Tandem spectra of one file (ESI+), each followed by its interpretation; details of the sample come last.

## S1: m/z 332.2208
60.0449 | 20 "C2H6NO+"; 69.0702 | 4 "C5H9+"; 70.0656 | 2; 86.0969 | 92 "C5H12N+"; 87.0557 | 15 "C3H7N2O+"; 93.0704 | 1; 107.0498 | 1; 116.0713 | 5 "C5H10NO2+"; 121.1017 | 3; 123.0445 | 2; 128.1078 | 9 "C7H14NO+"; 132.1026 | 8 "C6H14NO2+"; 139.1124 | 4; 149.0607 | 4; 150.0636 | 3; 173.1294 | 100 "C8H17N2O2+"; 201.1244 | 41 "C9H17N2O3+"; 203.1290 | 4; 219.1355 | 2; 245.1864 | 3; 259.1913 | 4 "C14H27O4+ (CH3N3O lost)"; 314.1126 | 1
Assignment: [M+H]+ of C15H29N3O5; a weak lead is Ser-Ile-Leu, CCC(C)C(NC(=O)C(N)CO)C(=O)NC(CC(C)C)C(=O)O or something close to it. Likely class: Carboxylic acids and derivatives. Estimated probability 0.51. Observed at 248 s.
Ranked candidates for C15H29N3O5 [M+H]+: 0.16 Ser-Ile-Ile, CCC(C)C(NC(=O)C(NC(=O)C(N)CO)C(C)CC)C(=O)O; 0.10 Ser-Ile-Leu, CCC(C)C(NC(=O)C(N)CO)C(=O)NC(CC(C)C)C(=O)O; 0.04 Ser-Leu-Leu, CC(C)CC(NC(=O)C(CC(C)C)NC(=O)C(N)CO)C(=O)O; 0.04 Ser-Leu-Ile, CCC(C)C(NC(=O)C(CC(C)C)NC(=O)C(N)CO)C(=O)O; 0.66 other

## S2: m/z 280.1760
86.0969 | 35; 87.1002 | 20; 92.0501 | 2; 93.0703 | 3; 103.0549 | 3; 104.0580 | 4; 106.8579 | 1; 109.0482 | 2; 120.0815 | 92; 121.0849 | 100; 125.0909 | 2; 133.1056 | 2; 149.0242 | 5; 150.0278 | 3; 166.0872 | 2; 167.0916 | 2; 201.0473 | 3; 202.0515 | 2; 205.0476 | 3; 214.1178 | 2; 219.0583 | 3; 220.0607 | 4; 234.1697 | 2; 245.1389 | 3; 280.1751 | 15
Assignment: Best ion formula, uncertain: C15H23N2O3+. What was isolated is the M+1 isotope of that ion. Estimated probability 0.79. Observed at 249 s.

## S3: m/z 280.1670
69.0920 | 1; 79.0546 | 2; 81.0703 | 2; 104.0255 | 1; 120.0817 | 2; 145.0769 | 3; 147.0921 | 8 "C9H11N2+"; 149.0245 | 4; 150.0277 | 4; 161.1085 | 3; 173.0717 | 3; 189.1036 | 4 "C11H13N2O+ (C3H9NO2 lost)"; 191.0825 | 26 "C10H11N2O2+ (C4H11NO lost)"; 202.0515 | 2; 204.0440 | 1; 217.0982 | 27 "C12H13N2O2+ (C2H9NO lost)"; 220.0607 | 2; 235.1090 | 100 "C12H15N2O3+ (C2H7N lost)"; 245.1392 | 3
Assignment: Best ion formula, uncertain: C14H22N3O3+. Estimated probability 0.86. Observed at 259 s.

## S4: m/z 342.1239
67.0545 | 10 "C5H7+"; 69.0702 | 10 "C5H9+"; 70.0655 | 100; 81.0702 | 5 "C6H9+"; 86.0968 | 20; 91.0547 | 11 "C7H7+"; 93.0703 | 8 "C7H9+"; 95.0857 | 6 "C7H11+"; 97.0290 | 5 "C5H5O2+"; 107.0497 | 10 "C7H7O+"; 109.0293 | 22 "C6H5O2+"; 111.0449 | 11 "C6H7O2+"; 111.0810 | 8 "C7H11O+"; 119.0863 | 6 "C9H11+"; 121.1020 | 7 "C9H13+"; 133.1019 | 13 "C10H13+"; 135.1174 | 6 "C10H15+"; 161.0968 | 15 "C11H13O+"; 163.1120 | 9 "C11H15O+"; 171.0812 | 9 "C12H11O+"; 173.0969 | 9 "C12H13O+"; 183.1502 | 15; 189.0917 | 9; 191.1070 | 15; 207.1027 | 21; 209.1183 | 26; 211.1449 | 12; 225.1134 | 78; 227.1285 | 18; 229.1556 | 54; 242.1397 | 9 "C12H20NO4+ (H4O4S lost)"; 289.0750 | 11 "C12H17O6S+ (2 H2O + NH3 lost)"; 306.1016 | 7 "C12H20NO6S+ (2 H2O lost)"; 307.0861 | 82 "C12H19O7S+ (H2O + NH3 lost)"; 307.1192 | 9; 307.2388 | 5
Assignment: Best ion formula, uncertain: C12H24NO8S+. Estimated probability 0.59. Observed at 248 s.

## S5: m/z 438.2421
70.0656 | 4; 72.0812 | 32 "C4H10N+"; 84.0812 | 6 "C5H10N+"; 86.0967 | 11 "C5H12N+"; 91.0545 | 8 "C7H7+"; 119.0499 | 19 "C8H7O+"; 120.0814 | 4 "C8H10N+"; 137.0605 | 13 "C8H9O2+"; 147.0449 | 100 "C9H7O2+"; 151.0399 | 4 "C8H7O3+"; 163.0765 | 4 "C10H11O2+"; 204.1031 | 48 "C12H14NO2+"; 274.1927 | 4 "C16H24N3O+"; 275.1763 | 7 "C16H23N2O2+"; 292.2029 | 24 "C16H26N3O2+"; 298.1531 | 3; 421.2135 | 4; 438.2402 | 39 "C25H32N3O4+ (precursor)"
Assignment: [M+H]+ of C25H31N3O4; best candidate, uncertain: Dicoumaroyl Spermidine, O=C(C=Cc1ccc(O)cc1)NCCCCNCCCNC(=O)C=Cc1ccc(O)cc1. Estimated probability 0.52. Observed at 247 s.
Ranked candidates for C25H31N3O4 [M+H]+: 0.52 Dicoumaroyl Spermidine, O=C(C=Cc1ccc(O)cc1)NCCCCNCCCNC(=O)C=Cc1ccc(O)cc1; 0.09 O=C1CC(c2ccc(O)cc2)NCCCN(C(=O)C=Cc2ccc(O)cc2)CCCCN1; 0.03 O=C1CC(c2ccc(O)cc2)NCCCCN(C(=O)C=Cc2ccc(O)cc2)CCCN1 (in silico); 0.36 other

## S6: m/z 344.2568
55.0548 | 7 "C4H7+"; 69.0703 | 2; 72.0812 | 75 "C4H10N+"; 86.0969 | 100 "C5H12N+"; 95.0859 | 1; 132.1025 | 3; 137.0606 | 2; 185.1659 | 50 "C10H21N2O+"; 199.1820 | 2; 213.1609 | 40 "C11H21N2O2+"; 231.1720 | 1; 245.1875 | 8 "C12H25N2O3+ (C5H9NO lost)"
Assignment: [M+H]+ of C17H33N3O4; a weak lead is Val-Leu-Ile, CCC(C)C(NC(=O)C(CC(C)C)NC(=O)C(N)C(C)C)C(=O)O or something close to it. Likely class: Polypeptides. Estimated probability 0.52. Observed at 259 s.
Ranked candidates for C17H33N3O4 [M+H]+: 0.06 Val-Ile-Ile, CCC(C)C(NC(=O)C(NC(=O)C(N)C(C)C)C(C)CC)C(=O)O; 0.04 Val-Ile-Leu, CCC(C)C(NC(=O)C(N)C(C)C)C(=O)NC(CC(C)C)C(=O)O; 0.03 Val-Leu-Ile, CCC(C)C(NC(=O)C(CC(C)C)NC(=O)C(N)C(C)C)C(=O)O; 0.87 other

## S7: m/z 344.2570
55.0548 | 4; 69.0702 | 5 "C5H9+"; 72.0812 | 48 "C4H10N+"; 86.0969 | 100 "C5H12N+"; 107.0496 | 1; 132.1027 | 2; 185.1659 | 44 "C10H21N2O+"; 199.1818 | 7 "C11H23N2O+"; 213.1607 | 25 "C11H21N2O2+"; 227.1761 | 6 "C12H23N2O2+"; 231.1716 | 2; 245.1872 | 3
Assignment: [M+H]+ of C17H33N3O4; a weak lead is Val-Leu-Ile, CCC(C)C(NC(=O)C(CC(C)C)NC(=O)C(N)C(C)C)C(=O)O or something close to it. Estimated probability 0.52. Observed at 252 s.
Ranked candidates for C17H33N3O4 [M+H]+: 0.06 Val-Ile-Ile, CCC(C)C(NC(=O)C(NC(=O)C(N)C(C)C)C(C)CC)C(=O)O; 0.04 Val-Ile-Leu, CCC(C)C(NC(=O)C(N)C(C)C)C(=O)NC(CC(C)C)C(=O)O; 0.03 Val-Leu-Ile, CCC(C)C(NC(=O)C(CC(C)C)NC(=O)C(N)C(C)C)C(=O)O; 0.87 other

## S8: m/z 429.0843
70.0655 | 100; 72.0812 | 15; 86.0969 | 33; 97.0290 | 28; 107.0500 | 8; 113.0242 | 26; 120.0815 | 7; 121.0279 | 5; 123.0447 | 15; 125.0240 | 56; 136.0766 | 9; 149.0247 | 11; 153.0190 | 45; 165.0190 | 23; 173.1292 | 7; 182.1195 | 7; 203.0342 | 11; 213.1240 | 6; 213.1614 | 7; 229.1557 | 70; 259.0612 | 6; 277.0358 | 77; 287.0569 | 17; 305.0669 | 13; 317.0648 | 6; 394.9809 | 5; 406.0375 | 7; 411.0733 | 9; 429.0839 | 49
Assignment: Small ions: 173.1292 C8H17N2O2+, 136.0766 C8H10NO+, 125.0240 C6H5O3+, 123.0447 C7H7O2+, 120.0815 C8H10N+, 113.0242 C5H5O3+, 107.0500 C7H7O+, 97.0290 C5H5O2+, 86.0969 C5H12N+, 72.0812 C4H10N+, 70.0655 C4H8N+. Commonly read as 86.0969 (leucine or isoleucine immonium), 70.0655 (proline immonium), though other structures fit. Tentative formulas, best first: C13H23N2O10P2+ (100% of fragment height). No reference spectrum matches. Observed at 253 s.

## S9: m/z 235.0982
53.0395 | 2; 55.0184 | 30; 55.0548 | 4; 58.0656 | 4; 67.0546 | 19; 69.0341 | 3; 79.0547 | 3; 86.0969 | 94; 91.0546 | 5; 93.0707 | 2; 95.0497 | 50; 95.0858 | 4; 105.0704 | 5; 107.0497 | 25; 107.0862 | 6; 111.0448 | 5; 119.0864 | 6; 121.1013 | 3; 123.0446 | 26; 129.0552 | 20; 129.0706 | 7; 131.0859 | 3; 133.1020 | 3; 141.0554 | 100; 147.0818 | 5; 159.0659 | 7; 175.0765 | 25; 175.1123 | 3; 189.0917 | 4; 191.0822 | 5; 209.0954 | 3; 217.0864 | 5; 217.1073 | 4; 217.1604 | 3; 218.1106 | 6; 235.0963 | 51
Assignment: Precursor loses C2H4O2 to 175.0765. Small ions: 141.0554 C7H9O3+, 129.0706 C10H9+, 129.0552 C6H9O3+, 123.0446 C7H7O2+, 119.0864 C9H11+, 107.0862 C8H11+, 107.0497 C7H7O+, 95.0497 C6H7O+, 67.0546 C5H7+, 55.0184 C3H3O+. No confident formula. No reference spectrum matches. Observed at 264 s.

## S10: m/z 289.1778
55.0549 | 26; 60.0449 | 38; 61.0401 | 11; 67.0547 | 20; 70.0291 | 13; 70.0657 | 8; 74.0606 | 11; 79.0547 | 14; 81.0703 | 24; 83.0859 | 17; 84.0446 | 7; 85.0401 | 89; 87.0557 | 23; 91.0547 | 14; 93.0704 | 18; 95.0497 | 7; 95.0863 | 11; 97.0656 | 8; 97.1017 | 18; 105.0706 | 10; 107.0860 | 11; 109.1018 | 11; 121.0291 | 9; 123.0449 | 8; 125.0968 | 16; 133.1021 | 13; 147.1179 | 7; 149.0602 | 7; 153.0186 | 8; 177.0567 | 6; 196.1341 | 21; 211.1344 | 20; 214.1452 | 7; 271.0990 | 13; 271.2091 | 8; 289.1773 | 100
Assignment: Tentative formulas, best first: C13H25N2O5+ (96% of fragment height). The first would be C13H24N2O5 as [M+H]+. Under C13H25N2O5+: fragment formulas: 214.1452 C11H20NO3+, 211.1344 C12H19O3+, 196.1341 C11H18NO2+, 153.0186 C7H5O4+, 149.0602 C9H9O2+, 147.1179 C11H15+, 133.1021 C10H13+, 125.0968 C8H13O+, 123.0449 C7H7O2+, 121.0291 C7H5O2+, 109.1018 C8H13+, 107.0860 C8H11+, 105.0706 C8H9+, 97.1017 C7H13+, 97.0656 C6H9O+, 95.0863 C7H11+, 95.0497 C6H7O+, 93.0704 C7H9+, 91.0547 C7H7+, 87.0557 C3H7N2O+, 85.0401 C3H5N2O+, 84.0446 C4H6NO+, 83.0859 C6H11+, 81.0703 C6H9+, 79.0547 C6H7+, 74.0606 C3H8NO+, 70.0657 C4H8N+, 70.0291 C3H4NO+, 67.0547 C5H7+, 60.0449 C2H6NO+, 55.0549 C4H7+. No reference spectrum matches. Observed at 249 s.

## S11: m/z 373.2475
56.0502 | 2; 69.0340 | 2; 69.0703 | 3; 83.0607 | 13 "C4H7N2+"; 84.0449 | 13 "C4H6NO+"; 84.0813 | 7 "C5H10N+"; 86.0968 | 100 "C5H12N+"; 91.0549 | 3; 97.8830 | 2; 101.0714 | 5 "C4H9N2O+"; 105.0704 | 3; 129.0665 | 3; 132.1026 | 24 "C6H14NO2+"; 137.0608 | 2; 143.1185 | 6 "C7H15N2O+"; 147.1129 | 2; 152.1078 | 3; 157.1346 | 27 "C8H17N2O+"; 165.0190 | 3; 171.1125 | 2; 185.1296 | 13 "C9H17N2O2+"; 186.8376 | 2; 189.1245 | 10 "C8H17N2O3+"; 196.1458 | 16 "C10H18N3O+"; 197.1293 | 9 "C10H17N2O2+"; 214.1561 | 8 "C10H20N3O2+"; 224.1397 | 3; 225.1243 | 3; 229.0969 | 2; 231.1249 | 2; 242.1506 | 12 "C11H20N3O3+"; 355.2344 | 17 "C17H31N4O4+ (H2O lost)"; 373.2431 | 4 "C17H33N4O5+ (precursor)"
Assignment: C17H33N4O5+; most likely C17H32N4O5 as [M+H]+. No structure assigned. Estimated probability 0.88. Observed at 249 s.

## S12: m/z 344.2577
53.0710 | 3; 55.0548 | 7 "C4H7+"; 72.0812 | 79 "C4H10N+"; 81.0704 | 4; 85.0526 | 3; 86.0969 | 100 "C5H12N+"; 95.0863 | 6 "C7H11+"; 107.0500 | 4; 107.0864 | 4; 185.1658 | 62 "C10H21N2O+"; 213.1609 | 49 "C11H21N2O2+"; 245.1875 | 7 "C12H25N2O3+ (C5H9NO lost)"
Assignment: [M+H]+ of C17H33N3O4; a weak lead is Val-Leu-Ile, CCC(C)C(NC(=O)C(CC(C)C)NC(=O)C(N)C(C)C)C(=O)O or something close to it. Estimated probability 0.52. Observed at 262 s.
Ranked candidates for C17H33N3O4 [M+H]+: 0.06 Val-Ile-Ile, CCC(C)C(NC(=O)C(NC(=O)C(N)C(C)C)C(C)CC)C(=O)O; 0.04 Val-Ile-Leu, CCC(C)C(NC(=O)C(N)C(C)C)C(=O)NC(CC(C)C)C(=O)O; 0.03 Val-Leu-Ile, CCC(C)C(NC(=O)C(CC(C)C)NC(=O)C(N)C(C)C)C(=O)O; 0.87 other

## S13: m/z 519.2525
86.0967 | 2; 94.0656 | 2; 95.0497 | 1; 107.0496 | 9 "C7H7O+"; 108.0810 | 1; 120.0815 | 5 "C8H10N+"; 123.0448 | 14 "C7H7O2+"; 123.0682 | 1; 136.0766 | 3; 137.0605 | 2; 138.0922 | 21 "C8H12NO+"; 148.0764 | 1; 149.0609 | 1; 154.0870 | 5 "C8H12NO2+"; 166.0874 | 2; 179.0952 | 2; 200.1083 | 2; 212.1078 | 4 "C14H14NO+"; 254.1186 | 6 "C16H16NO2+"; 257.1058 | 2; 260.1296 | 3; 272.1294 | 100 "C16H18NO3+"; 276.1246 | 2; 287.1077 | 2; 288.1262 | 5; 381.1487 | 1; 382.1664 | 18 "C22H24NO5+"; 397.2140 | 3; 519.2516 | 12 "C30H35N2O6+ (precursor)"
Assignment: Best ion formula, uncertain: C30H35N2O6+. Estimated probability 0.66. Observed at 258 s.

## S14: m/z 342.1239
55.0548 | 5 "C4H7+"; 67.0546 | 16 "C5H7+"; 70.0656 | 100; 71.8850 | 5; 79.0546 | 10 "C6H7+"; 81.0339 | 13 "C5H5O+"; 81.0704 | 9 "C6H9+"; 83.0495 | 6 "C5H7O+"; 86.0968 | 22; 91.0546 | 9 "C7H7+"; 93.0706 | 6 "C7H9+"; 95.0861 | 8 "C7H11+"; 97.0654 | 13 "C6H9O+"; 107.0497 | 22 "C7H7O+"; 109.0286 | 11 "C6H5O2+"; 119.0865 | 11 "C9H11+"; 121.1013 | 6 "C9H13+"; 145.0656 | 7 "C10H9O+"; 145.1019 | 12 "C11H13+"; 161.0968 | 8 "C11H13O+"; 163.1124 | 14 "C11H15O+"; 173.0974 | 12 "C12H13O+"; 181.1234 | 11 "C11H17O2+"; 183.1503 | 17; 189.0919 | 15; 191.1083 | 17; 207.1025 | 7; 209.1179 | 62; 211.1449 | 13; 225.1129 | 44; 227.1289 | 45; 229.1557 | 43; 307.0868 | 35 "C12H19O7S+ (H2O + NH3 lost)"; 335.2470 | 8
Assignment: Best ion formula, uncertain: C12H24NO8S+. Estimated probability 0.53. Observed at 254 s.

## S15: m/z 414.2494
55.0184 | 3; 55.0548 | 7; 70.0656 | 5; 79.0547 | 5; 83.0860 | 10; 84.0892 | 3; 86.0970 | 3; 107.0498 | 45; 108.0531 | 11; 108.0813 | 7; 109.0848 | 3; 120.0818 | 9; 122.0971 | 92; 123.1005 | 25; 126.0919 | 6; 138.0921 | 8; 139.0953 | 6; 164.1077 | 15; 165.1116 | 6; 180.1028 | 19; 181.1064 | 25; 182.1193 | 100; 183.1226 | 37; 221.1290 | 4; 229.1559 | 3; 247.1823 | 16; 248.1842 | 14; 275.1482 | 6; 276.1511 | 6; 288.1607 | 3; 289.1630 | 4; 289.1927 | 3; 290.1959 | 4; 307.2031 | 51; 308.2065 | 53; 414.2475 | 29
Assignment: Best ion formula, uncertain: C24H33N2O4+. What was isolated is the M+1 isotope of that ion. Estimated probability 0.57. Observed at 263 s.

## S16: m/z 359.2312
69.0704 | 10 "C5H9+"; 72.0813 | 2; 79.0551 | 3; 84.0812 | 4 "C5H10N+"; 86.0969 | 100 "C5H12N+"; 87.0557 | 10 "C3H7N2O+"; 96.0814 | 7 "C6H10N+"; 98.0241 | 5 "C4H4NO2+"; 105.0704 | 3; 107.0498 | 3; 113.1078 | 3; 129.1022 | 3; 132.1024 | 4 "C6H14NO2+"; 135.0445 | 3; 137.0605 | 4 "C8H9O2+"; 138.0923 | 7 "C8H12NO+"; 141.1033 | 12 "C7H13N2O+"; 148.0525 | 8; 149.0594 | 3; 155.1187 | 23 "C8H15N2O+"; 165.0190 | 3; 166.0873 | 3; 183.1139 | 18 "C9H15N2O2+"; 193.0145 | 8 "C9H5O5+"; 195.0302 | 4; 200.1406 | 75 "C9H18N3O2+"; 228.1354 | 28 "C10H18N3O3+"; 329.0691 | 4
Assignment: [M+H]+ of C16H30N4O5; a weak lead is Asn-Leu-Ile, CCC(C)C(NC(=O)C(CC(C)C)NC(=O)C(N)CC(N)=O)C(=O)O or something close to it. Likely class: Polypeptides. Estimated probability 0.52. Observed at 246 s.

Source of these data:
Species: Mus musculus
Mass spectrometer: Q Exactive
Study: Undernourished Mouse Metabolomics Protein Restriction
